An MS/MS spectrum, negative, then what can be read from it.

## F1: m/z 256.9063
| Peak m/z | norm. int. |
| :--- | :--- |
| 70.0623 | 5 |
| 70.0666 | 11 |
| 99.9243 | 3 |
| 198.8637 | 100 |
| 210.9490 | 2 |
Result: Reads as inorganic or metal-containing ion. A better scan would help confirm this. (p = 0.78). Retention time: 10.5 min. Collision energy 21.5.

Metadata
Organism: Solanum lycopersicum
Acquired on: Thermo Q Exactive Plus Orbitrap
Study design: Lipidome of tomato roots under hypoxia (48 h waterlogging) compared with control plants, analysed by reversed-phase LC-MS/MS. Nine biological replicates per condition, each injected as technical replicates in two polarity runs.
Treatment: control (no waterlogging)
Strain: Moneymaker
Extract: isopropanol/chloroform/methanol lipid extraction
Method: C30 reversed phase, negative mode
Material: roots
Title: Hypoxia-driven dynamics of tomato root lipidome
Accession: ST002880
